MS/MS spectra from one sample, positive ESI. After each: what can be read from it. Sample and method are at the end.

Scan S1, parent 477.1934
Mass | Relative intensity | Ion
477.194 | 100.0 | C20H30N4NaO8+ precursor
378.126 | 49.3 | C15H21N3NaO7+
283.107 | 44.0 | 
263.063 | 37.3 | 
237.122 | 36.3 | 
136.078 | 25.8 | 
144.082 | 24.5 | C10H10N+
229.153 | 23.7 | 
238.120 | 20.9 | 
150.059 | 20.7 | 
298.108 | 20.7 | 
231.100 | 19.7 | 
281.072 | 17.6 | 
110.070 | 17.2 | C3H9N3Na+
Best ion formula, uncertain: C20H30N4NaO8+. Another ion of the same compound would help confirm this. (p = 0.68). tR 1.5 min.

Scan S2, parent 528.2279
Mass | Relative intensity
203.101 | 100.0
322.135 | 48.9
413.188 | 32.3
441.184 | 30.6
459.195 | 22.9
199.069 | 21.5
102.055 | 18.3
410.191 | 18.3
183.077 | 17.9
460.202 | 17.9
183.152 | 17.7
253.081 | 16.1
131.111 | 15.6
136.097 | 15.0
Small ions: 136.097 C5H14NO3+, 102.055 C4H8NO2+. tR 2.5 min.

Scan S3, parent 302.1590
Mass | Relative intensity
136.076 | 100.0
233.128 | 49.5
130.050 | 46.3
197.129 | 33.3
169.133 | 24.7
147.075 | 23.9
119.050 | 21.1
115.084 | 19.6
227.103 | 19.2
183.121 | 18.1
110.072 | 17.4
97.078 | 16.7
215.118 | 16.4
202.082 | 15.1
Small ions: 97.078 C5H9N2+. tR 3.5 min.

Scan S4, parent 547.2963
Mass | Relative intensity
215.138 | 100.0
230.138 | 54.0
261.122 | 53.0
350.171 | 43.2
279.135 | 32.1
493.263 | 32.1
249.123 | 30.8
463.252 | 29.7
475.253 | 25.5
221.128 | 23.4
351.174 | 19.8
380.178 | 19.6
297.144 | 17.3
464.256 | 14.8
Neutral losses: 3 H2O to 493.263. tR 3.8 min.

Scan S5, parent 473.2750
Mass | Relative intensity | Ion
229.154 | 100.0 | C11H21N2O3+
183.149 | 45.0 | C10H19N2O+
217.134 | 29.8 | C13H17N2O+
376.220 | 27.7 | C20H30N3O4+
211.141 | 23.4 | C6H19N4O4+
120.080 | 23.1 | C8H10N+
245.125 | 17.0 | C9H17N4O4+
169.133 | 15.3 | C9H17N2O+
197.127 | 14.5 | 
230.155 | 14.3 | 
279.167 | 13.9 | C10H23N4O5+
244.130 | 13.0 | C10H18N3O4+
155.121 | 11.8 | 
154.158 | 11.5 | 
Likely formula C25H36N4O5 ([M+H]+, ion C25H37N4O5+). Likely class: Polypeptides. (p = 0.89). tR 4.7 min.
Possible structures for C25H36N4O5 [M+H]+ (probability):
- CCC(C)C(NC(=O)C1CCCN1C(=O)C(Cc1ccccc1)NC(=O)C1CCCN1)C(=O)O (in silico): 0.11
- CC(C)CC(NC(=O)C1CCCN1C(=O)C(Cc1ccccc1)NC(=O)C1CCCN1)C(=O)O (in silico): 0.06
- other: 0.83

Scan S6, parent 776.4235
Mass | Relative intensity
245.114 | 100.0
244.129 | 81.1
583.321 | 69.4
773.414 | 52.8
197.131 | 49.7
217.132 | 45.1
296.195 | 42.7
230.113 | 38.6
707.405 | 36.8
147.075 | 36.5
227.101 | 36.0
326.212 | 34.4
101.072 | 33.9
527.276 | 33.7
Small ions: 101.072 C4H9N2O+. tR 5.3 min.

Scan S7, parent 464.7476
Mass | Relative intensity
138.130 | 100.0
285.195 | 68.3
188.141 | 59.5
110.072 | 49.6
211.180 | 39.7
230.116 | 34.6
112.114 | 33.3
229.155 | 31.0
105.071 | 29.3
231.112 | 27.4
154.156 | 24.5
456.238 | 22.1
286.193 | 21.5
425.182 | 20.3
Small ions: 138.130 C9H16N+, 112.114 C7H14N+. tR 5.3 min.

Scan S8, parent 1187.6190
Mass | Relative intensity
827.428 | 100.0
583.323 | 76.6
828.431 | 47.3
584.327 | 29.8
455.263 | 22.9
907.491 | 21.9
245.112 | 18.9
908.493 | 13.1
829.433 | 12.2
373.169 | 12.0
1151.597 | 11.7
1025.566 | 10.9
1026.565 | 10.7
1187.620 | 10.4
Neutral losses: 2 H2O to 1151.597, C6H10O5 to 1025.566. tR 5.4 min.

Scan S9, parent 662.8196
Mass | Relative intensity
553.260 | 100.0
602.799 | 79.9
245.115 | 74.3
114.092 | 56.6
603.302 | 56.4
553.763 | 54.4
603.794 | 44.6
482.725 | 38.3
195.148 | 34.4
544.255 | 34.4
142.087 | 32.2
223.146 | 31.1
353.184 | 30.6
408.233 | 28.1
Neutral losses: C2H4O2 to 602.799. tR 5.6 min.

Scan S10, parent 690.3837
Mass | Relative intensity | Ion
303.205 | 100.0 | 
245.126 | 91.2 | C9H17N4O4+
140.143 | 64.7 | C9H18N+
331.199 | 64.7 | 
217.133 | 53.3 | 
360.189 | 37.9 | 
304.208 | 29.2 | 
229.152 | 27.9 | 
147.073 | 23.4 | 
204.139 | 22.9 | C13H18NO+
342.180 | 21.4 | 
205.135 | 20.6 | C12H17N2O+
246.130 | 20.6 | 
230.154 | 20.4 | C15H20NO+
Likely formula C38H51N5O7 ([M+H]+, ion C38H52N5O7+). A better scan would help confirm this. (p = 0.84). tR 5.9 min.

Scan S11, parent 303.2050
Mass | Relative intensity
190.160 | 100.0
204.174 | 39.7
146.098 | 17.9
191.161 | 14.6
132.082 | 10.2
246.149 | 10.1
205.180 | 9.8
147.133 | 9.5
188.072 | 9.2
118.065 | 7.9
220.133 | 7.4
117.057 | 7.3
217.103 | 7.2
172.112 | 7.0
Formula candidates: C18H27N2O2+ (score 0.16, explains 63%). tR 5.9 min.

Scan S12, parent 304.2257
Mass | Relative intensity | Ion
304.226 | 100.0 | C19H30NO2+ precursor
190.159 | 78.9 | C13H20N+
132.080 | 16.0 | C9H10N+
204.175 | 13.7 | C14H22N+
191.163 | 12.9 | 
146.095 | 12.6 | C10H12N+
246.149 | 9.8 | C15H20NO2+
148.111 | 7.1 | C10H14N+
144.079 | 7.0 | 
188.142 | 6.8 | 
134.097 | 5.5 | C9H12N+
146.064 | 4.7 | 
159.093 | 4.4 | 
216.171 | 4.4 | 
Best ion formula, uncertain: C19H30NO2+. (p = 0.54). tR 5.9 min.

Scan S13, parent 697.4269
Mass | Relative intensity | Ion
473.273 | 100.0 | 
225.159 | 28.3 | 
197.164 | 18.2 | 
474.276 | 18.0 | 
120.082 | 15.5 | C8H10N+
195.110 | 13.7 | C5H15N4O4+
376.223 | 13.0 | 
342.179 | 12.8 | 
377.221 | 12.6 | 
263.138 | 11.3 | 
229.151 | 10.4 | 
175.037 | 10.2 | 
235.136 | 9.4 | 
98.093 | 9.3 | 
Likely formula C37H56N6O7 ([M+H]+, ion C37H57N6O7+). Likely class: Polypeptides. A better scan would help confirm this. (p = 0.84). tR 6.0 min.

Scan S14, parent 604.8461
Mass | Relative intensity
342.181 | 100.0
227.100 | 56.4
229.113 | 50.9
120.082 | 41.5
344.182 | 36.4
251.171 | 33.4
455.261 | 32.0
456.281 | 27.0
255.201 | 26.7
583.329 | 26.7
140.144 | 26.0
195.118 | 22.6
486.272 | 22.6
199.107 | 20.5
Small ions: 140.144 C9H18N+. tR 6.1 min.

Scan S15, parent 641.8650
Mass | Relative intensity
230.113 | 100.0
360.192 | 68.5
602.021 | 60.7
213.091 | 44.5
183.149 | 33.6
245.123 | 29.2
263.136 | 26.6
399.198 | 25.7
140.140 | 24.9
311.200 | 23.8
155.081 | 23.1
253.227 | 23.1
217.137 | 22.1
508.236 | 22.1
Unassigned. tR 6.2 min.

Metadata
Sample origin: Staphylococcus aureus
Instrument: maxis
Preparation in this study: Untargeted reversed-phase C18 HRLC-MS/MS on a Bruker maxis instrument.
Study design: Untargeted metabolomics of two growth media, cation-adjusted Mueller-Hinton broth and RPMI, each with or without Staphylococcus aureus. The design compares culture against medium-only controls in each medium.
Medium: RPMI
Study: UCSD U01 iARM Preliminary Metabolomics Untargeted RP-C18
Tags: UCSD U01
Accession: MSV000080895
